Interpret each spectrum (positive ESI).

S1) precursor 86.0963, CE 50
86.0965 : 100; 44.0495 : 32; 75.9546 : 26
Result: Precursor loses C3H6 to 44.0495. Likely formula C5H11N ([M+H]+, ion C5H12N+). A better scan would help confirm this. Confidence 0.82. RT 9.2 min.
Chance of each structure: Piperidine, C1CCNCC1 as [M+H]+, p=0.28; 4-aminopentan-2-ol, CC(N)CC(C)O as [M+H-H2O]+, p=0.05; 3-methylbutan-1-imine, CC(C)CC=N as [M+H]+, p=0.03; something else, p=0.64

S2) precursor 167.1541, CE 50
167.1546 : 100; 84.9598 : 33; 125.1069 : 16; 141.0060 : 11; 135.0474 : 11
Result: Precursor loses C3H6 to 125.1069. Ion formula C10H19N2+; adduct and structure open. A better scan would help confirm this. RT 9.2 min.

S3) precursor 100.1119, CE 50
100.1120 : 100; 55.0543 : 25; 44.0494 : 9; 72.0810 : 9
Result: Precursor loses C2H4 to 72.0810, C2H7N to 55.0543, C4H8 to 44.0494. Likely formula C6H13N ([M+H]+, ion C6H14N+). Confidence 0.89. RT 9.2 min.

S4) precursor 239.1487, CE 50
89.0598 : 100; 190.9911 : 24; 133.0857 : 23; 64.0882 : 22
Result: [M+H]+ of C10H22O6; best candidate, uncertain: pentaethylene glycol, OCCOCCOCCOCCOCCO. Confidence 0.59. RT 9.2 min.
Chance of each structure for C10H22O6 [M+H]+: pentaethylene glycol, OCCOCCOCCOCCOCCO, p=0.59; something else, p=0.41

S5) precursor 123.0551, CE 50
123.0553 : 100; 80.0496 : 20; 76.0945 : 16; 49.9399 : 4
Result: Precursor loses HNCO to 80.0496. Likely formula C6H6N2O ([M+H]+, ion C6H7N2O+). RT 9.2 min.

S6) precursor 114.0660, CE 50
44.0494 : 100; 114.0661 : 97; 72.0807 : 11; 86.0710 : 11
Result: Precursor loses CO to 86.0710. [M+H]+ of C4H7N3O, probably Creatinine, CN1CC(=O)NC1=N. Likely class: Carboxylic acids and derivatives. Confidence 0.87. RT 9.2 min.
Chance of each structure for C4H7N3O [M+H]+: Creatinine, CN1CC(=O)NC1=N, p=0.87; something else, p=0.13

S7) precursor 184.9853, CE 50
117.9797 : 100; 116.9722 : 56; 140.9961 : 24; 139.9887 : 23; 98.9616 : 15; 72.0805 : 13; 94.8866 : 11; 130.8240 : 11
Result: Likely inorganic or metal-containing ion. Confidence 0.80. RT 9.2 min.

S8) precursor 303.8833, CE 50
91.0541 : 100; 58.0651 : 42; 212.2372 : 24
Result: Small ions: 91.0541 C7H7+, 58.0651 C3H8N+. The spectrum may be mixed. RT 9.2 min.

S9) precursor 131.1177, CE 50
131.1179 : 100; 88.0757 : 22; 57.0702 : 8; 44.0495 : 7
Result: Likely formula C6H14N2O ([M+H]+, ion C6H15N2O+). Confidence 0.72. RT 9.2 min.

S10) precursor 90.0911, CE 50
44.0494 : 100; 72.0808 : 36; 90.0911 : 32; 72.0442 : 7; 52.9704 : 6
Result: Precursor loses H2O to 72.0808, C2H6O to 44.0494. [M+H]+ of C4H11NO, probably Dimethylethanolamine, CN(C)CCO. Likely class: Organonitrogen compounds. Confidence 0.76. The spectrum may be mixed. RT 9.2 min.
Chance of each structure for C4H11NO [M+H]+: Dimethylethanolamine, CN(C)CCO, p=0.76; 2-(ethylamino)ethanol, CCNCCO, p=0.03; something else, p=0.21

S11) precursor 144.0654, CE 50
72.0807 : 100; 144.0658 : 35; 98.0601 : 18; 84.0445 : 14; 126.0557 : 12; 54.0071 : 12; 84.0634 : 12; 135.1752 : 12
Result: Likely formula C6H9NO3 ([M+H]+, ion C6H10NO3+). Confidence 0.82. The spectrum may be mixed. RT 9.2 min.
Chance of each structure for C6H9NO3 [M+H]+: Trimethadione, CN1C(=O)OC(C)(C)C1=O, p=0.23; something else, p=0.77

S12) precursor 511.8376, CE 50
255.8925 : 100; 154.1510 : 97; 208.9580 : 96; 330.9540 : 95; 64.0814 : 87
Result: Likely inorganic or metal-containing ion. Confidence 0.65. RT 9.2 min.

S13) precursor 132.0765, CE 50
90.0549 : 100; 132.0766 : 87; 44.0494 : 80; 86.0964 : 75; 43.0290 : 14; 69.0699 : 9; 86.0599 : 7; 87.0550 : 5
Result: [M+H]+ of C4H9N3O2, probably Creatine, CN(CC(=O)O)C(=N)N. Likely class: Carboxylic acids and derivatives. Confidence 0.86. RT 9.2 min.
Chance of each structure for C4H9N3O2 [M+H]+: Creatine, CN(CC(=O)O)C(=N)N, p=0.86; something else, p=0.14

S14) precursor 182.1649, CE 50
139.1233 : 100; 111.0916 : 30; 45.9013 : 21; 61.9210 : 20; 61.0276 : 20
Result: Likely formula C10H19N3 ([M+H]+, ion C10H20N3+). Confidence 0.79. RT 9.3 min.

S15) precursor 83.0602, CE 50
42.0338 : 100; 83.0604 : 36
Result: Ion formula C4H7N2+; adduct and structure open. A better scan would help confirm this. Confidence 0.98. RT 9.3 min.

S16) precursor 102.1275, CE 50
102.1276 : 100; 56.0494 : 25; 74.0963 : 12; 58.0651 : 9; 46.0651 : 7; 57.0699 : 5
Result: Precursor loses C2H4 to 74.0963, C2H7N to 57.0699, C4H8 to 46.0651. Likely formula C6H15N ([M+H]+, ion C6H16N+). Likely class: Organonitrogen compounds. Confidence 0.87. RT 9.3 min.
Chance of each structure for C6H15N [M+H]+: Triethylamine, CCN(CC)CC, p=0.41; N,N-dimethylbutylamine, CCCCN(C)C, p=0.12; 1,3-Dimethylbutylamine, CC(C)CC(C)N, p=0.08; something else, p=0.39

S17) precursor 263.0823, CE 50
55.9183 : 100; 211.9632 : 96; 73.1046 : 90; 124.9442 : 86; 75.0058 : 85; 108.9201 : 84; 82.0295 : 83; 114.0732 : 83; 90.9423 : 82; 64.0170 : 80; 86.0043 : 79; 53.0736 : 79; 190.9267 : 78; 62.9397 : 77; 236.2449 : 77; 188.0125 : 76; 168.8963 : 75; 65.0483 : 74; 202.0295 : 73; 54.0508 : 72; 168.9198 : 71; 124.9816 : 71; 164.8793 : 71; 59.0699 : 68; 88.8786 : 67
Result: Best ion formula, uncertain: C8H20KN2O3S+. Another ion of the same compound would help confirm this. Some main peaks are unassigned, so the spectrum may be mixed. RT 9.3 min.

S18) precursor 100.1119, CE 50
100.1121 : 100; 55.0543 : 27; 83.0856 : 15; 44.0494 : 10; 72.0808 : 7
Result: Precursor loses NH3 to 83.0856, C2H4 to 72.0808, C2H7N to 55.0543, C4H8 to 44.0494. Likely formula C6H13N ([M+H]+, ion C6H14N+). Confidence 0.88. RT 9.3 min.
Chance of each structure for C6H13N [M+H]+: Cyclohexylamine, NC1CCCCC1, p=0.08; CC1CCCCN1, p=0.07; something else, p=0.85

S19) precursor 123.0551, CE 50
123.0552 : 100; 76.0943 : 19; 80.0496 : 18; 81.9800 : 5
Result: Precursor loses HNCO to 80.0496. Best ion formula, uncertain: C6H7N2O+. RT 9.3 min.

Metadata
Organism: Homo sapiens (uninfected)
MS platform: Thermo Orbitrap Exploris 240
Sample: dose: 41 µM; material: red blood cells; time: 8 h; health: uninfected; chromatography: HILIC; Atlantis Premier BEH Z-HILIC (100 x 2.1mm, 1.7um)
Project: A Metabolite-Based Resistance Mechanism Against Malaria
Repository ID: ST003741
